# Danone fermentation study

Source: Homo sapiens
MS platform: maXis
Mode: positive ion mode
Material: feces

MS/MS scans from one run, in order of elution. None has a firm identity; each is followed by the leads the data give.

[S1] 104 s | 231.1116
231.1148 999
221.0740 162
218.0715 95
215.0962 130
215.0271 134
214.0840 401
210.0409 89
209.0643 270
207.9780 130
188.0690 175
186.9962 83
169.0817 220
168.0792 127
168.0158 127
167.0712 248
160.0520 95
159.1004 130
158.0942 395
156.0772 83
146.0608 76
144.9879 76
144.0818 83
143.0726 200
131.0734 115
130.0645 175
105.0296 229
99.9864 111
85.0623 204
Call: Neutral losses: NH3 to 214.0840. By mass alone: 130.0645 C9H8N+. Often a marker: 130.0645 (indole methylene); isomers are possible. No confident formula. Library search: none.

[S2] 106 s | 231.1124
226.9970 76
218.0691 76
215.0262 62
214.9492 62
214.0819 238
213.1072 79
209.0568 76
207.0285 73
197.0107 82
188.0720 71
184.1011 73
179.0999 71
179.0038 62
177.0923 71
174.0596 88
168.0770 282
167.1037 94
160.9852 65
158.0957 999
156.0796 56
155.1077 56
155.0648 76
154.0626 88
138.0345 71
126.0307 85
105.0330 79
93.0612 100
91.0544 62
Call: Likely formula C13H14N2O2 ([M+H]+, ion C13H15N2O2+). Confidence 0.88.
Peak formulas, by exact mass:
91.0544 C7H7+ (C6H8N2O2 lost)
105.0330 C7H5O+ (C6H10N2O lost)
156.0796 C11H10N+ (C2H5NO2 lost)
158.0957 C11H12N+ (C2H3NO2 lost)
Chance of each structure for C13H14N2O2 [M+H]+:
Tetrahydroharman-3-carboxylic acid, CC1NC(C(=O)O)Cc2c1[nH]c1ccccc21, p=0.22
something else, p=0.78

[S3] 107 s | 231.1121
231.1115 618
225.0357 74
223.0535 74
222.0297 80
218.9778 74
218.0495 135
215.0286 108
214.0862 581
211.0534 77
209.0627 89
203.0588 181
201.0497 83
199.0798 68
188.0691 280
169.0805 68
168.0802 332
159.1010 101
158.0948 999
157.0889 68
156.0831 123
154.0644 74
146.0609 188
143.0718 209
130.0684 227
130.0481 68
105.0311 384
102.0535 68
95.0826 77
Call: Likely formula C13H14N2O2 ([M+H]+, ion C13H15N2O2+). Much of the strong signal is not assigned to this ion.

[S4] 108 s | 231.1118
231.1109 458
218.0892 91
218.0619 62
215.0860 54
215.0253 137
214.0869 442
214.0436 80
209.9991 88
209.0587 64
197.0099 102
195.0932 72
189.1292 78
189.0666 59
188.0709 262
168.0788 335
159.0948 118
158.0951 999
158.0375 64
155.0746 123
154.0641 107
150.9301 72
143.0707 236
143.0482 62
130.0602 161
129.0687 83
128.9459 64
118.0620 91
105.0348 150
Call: Likely formula C13H14N2O2 ([M+H]+, ion C13H15N2O2+).

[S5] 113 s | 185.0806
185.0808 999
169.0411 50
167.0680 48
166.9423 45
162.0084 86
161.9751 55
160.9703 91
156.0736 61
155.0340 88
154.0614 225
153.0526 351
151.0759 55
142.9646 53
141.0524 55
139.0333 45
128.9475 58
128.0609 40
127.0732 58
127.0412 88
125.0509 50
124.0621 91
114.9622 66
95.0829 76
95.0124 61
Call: Likely formula C9H12O4 ([M+H]+, ion C9H13O4+).

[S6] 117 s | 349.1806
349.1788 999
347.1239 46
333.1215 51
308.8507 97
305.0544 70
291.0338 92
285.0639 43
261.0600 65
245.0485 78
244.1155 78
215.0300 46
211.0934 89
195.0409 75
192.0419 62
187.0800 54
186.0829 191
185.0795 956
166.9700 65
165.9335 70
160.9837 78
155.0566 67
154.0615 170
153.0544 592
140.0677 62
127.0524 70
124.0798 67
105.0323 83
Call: Ion formula probably C18H30NaO3S+. Another ion of the same compound would help confirm this.

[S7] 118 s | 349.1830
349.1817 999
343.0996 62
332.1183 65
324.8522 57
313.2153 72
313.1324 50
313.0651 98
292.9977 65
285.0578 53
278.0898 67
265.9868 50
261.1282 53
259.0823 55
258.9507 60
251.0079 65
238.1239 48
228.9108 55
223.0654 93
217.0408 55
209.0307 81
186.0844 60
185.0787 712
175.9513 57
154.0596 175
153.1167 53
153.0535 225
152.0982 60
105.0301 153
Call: [M+Na]+ of C14H30O8; a weak lead is heptaethylene glycol, OCCOCCOCCOCCOCCOCCOCCO or something close to it. Another ion of the same compound would help confirm this. Confidence 0.68.
Peak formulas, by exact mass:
153.0535 C8H9O3+ (C6H21NaO5 lost)
185.0787 C7H14NaO4+ (C7H16O4 lost)
349.1817 C14H30NaO8+ precursor

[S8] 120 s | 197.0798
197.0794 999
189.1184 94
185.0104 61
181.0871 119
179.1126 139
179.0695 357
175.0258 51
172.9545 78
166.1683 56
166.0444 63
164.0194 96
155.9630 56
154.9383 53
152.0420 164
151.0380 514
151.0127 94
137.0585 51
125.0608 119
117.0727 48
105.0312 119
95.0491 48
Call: Ion formula C10H13O4+; adduct and structure open. A better scan would help confirm this.

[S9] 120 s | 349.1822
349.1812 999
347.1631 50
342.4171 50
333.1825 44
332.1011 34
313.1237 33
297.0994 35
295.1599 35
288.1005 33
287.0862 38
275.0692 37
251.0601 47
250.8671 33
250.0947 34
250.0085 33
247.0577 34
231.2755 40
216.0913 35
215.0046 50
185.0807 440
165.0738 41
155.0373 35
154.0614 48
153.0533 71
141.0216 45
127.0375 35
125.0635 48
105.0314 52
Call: [M+Na]+ of C14H30O8; a weak lead is heptaethylene glycol, OCCOCCOCCOCCOCCOCCOCCO or something close to it. Another ion of the same compound would help confirm this. Confidence 0.66.
Peak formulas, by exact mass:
154.0614 C8H10O3+•
185.0807 C9H13O4+ (C5H17NaO4 lost)
349.1812 C14H30NaO8+ precursor

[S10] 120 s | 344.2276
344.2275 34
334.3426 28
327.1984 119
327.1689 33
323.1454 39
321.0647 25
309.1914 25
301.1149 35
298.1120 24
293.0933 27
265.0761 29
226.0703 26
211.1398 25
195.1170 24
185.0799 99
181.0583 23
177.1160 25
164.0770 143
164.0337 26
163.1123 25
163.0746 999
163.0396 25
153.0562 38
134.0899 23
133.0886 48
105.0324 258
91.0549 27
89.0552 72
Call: [M+NH4]+ of C14H30O8, probably heptaethylene glycol, OCCOCCOCCOCCOCCOCCOCCO. Confidence 0.90.
Peak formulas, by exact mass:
105.0324 C7H5O+
163.0746 C10H11O2+ (C4H23NO6 lost)
185.0799 C9H13O4+ (C5H21NO4 lost)
344.2275 C14H34NO8+ precursor
Chance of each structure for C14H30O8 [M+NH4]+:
heptaethylene glycol, OCCOCCOCCOCCOCCOCCOCCO, p=0.90
something else, p=0.10

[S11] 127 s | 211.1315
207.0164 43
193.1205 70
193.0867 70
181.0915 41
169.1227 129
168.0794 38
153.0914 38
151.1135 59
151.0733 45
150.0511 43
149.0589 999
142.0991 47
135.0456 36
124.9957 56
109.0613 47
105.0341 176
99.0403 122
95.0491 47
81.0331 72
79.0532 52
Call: Likely formula C12H18O3 ([M+H]+, ion C12H19O3+). Confidence 0.81.
Peak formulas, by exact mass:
79.0532 C6H7+ (C6H12O3 lost)
81.0331 C5H5O+ (C7H14O2 lost)
95.0491 C6H7O+ (C6H12O2 lost)
105.0341 C7H5O+ (C5H14O2 lost)
149.0589 C9H9O2+ (C3H10O lost)
169.1227 C10H17O2+ (C2H2O lost)
Chance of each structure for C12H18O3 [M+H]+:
CC(=O)C=CC1C2(C)CC(O)CC1(C)O2, p=0.10
something else, p=0.90

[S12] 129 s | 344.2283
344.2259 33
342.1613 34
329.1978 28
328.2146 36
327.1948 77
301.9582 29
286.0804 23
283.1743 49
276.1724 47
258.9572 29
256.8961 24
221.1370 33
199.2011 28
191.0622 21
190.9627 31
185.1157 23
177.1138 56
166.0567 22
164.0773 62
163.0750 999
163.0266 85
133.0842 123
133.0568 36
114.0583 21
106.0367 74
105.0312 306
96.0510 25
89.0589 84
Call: [M+NH4]+ of C14H30O8, probably heptaethylene glycol, OCCOCCOCCOCCOCCOCCOCCO. Class: Organooxygen compounds. A better scan would help confirm this. Confidence 0.82.
Peak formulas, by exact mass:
89.0589 C4H9O2+ (*CCOCCO)
163.0750 C10H11O2+ (C4H23NO6 lost)
283.1743 C12H27O7+ (*OCCOCCOCCOCCOCCOCCO)
344.2259 C14H34NO8+ precursor
Chance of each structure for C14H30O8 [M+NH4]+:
heptaethylene glycol, OCCOCCOCCOCCOCCOCCOCCO, p=0.82
something else, p=0.18

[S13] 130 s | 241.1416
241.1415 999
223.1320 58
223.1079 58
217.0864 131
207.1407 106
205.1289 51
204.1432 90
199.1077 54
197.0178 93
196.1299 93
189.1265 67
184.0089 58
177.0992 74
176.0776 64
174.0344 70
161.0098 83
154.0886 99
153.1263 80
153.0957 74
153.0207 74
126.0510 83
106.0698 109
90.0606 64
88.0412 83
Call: Ion formula probably C11H22NaO4+. A better scan would help confirm this.

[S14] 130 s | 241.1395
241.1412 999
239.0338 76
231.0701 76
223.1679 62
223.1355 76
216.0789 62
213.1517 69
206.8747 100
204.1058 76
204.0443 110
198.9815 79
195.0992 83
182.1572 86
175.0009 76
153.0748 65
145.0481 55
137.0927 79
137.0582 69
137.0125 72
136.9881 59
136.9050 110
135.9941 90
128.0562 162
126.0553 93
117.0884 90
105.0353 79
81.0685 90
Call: Ion formula probably C11H22NaO4+. A better scan would help confirm this.

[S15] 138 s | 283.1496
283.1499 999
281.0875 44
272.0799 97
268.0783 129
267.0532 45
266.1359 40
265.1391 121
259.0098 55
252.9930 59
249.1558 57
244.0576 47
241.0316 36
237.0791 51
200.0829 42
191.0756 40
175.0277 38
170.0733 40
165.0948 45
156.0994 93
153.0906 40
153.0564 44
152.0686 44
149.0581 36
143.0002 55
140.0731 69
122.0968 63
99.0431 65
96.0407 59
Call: Neutral losses: H2O to 265.1391. By mass alone: 122.0968 C8H12N+. No confident formula. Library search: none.

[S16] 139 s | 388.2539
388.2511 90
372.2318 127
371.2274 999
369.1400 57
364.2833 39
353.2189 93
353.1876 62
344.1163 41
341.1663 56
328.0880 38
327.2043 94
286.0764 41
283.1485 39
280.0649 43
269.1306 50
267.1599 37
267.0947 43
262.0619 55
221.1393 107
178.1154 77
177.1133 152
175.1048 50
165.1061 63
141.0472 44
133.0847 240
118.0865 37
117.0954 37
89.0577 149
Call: [M+NH4]+ of C16H34O9, probably Octaethylene glycol, OCCOCCOCCOCCOCCOCCOCCOCCO. A better scan would help confirm this. Confidence 0.78.
Peak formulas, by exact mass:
371.2274 C16H35O9+ (NH3 lost)
388.2511 C16H38NO9+ precursor
Chance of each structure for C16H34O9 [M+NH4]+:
Octaethylene glycol, OCCOCCOCCOCCOCCOCCOCCOCCO, p=0.78
something else, p=0.22

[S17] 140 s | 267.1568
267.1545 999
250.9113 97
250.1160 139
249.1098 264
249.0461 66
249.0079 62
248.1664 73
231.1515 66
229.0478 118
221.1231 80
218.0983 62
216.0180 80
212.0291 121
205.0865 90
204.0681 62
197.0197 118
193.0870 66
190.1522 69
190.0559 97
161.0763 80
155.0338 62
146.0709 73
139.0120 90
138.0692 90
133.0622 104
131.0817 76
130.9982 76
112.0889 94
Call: Ion formula probably C13H24NaO4+. A better scan would help confirm this.

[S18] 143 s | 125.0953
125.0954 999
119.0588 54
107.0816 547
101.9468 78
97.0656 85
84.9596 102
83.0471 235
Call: Ion formula C8H13O+; adduct and structure open. A better scan would help confirm this.

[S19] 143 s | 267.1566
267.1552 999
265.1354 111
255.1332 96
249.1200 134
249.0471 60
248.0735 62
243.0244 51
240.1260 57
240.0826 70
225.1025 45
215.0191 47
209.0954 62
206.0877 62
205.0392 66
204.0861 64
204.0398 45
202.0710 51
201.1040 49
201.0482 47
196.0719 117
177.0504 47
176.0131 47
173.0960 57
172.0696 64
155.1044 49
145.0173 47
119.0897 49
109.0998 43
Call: Ion formula probably C13H24NaO4+. A better scan would help confirm this.
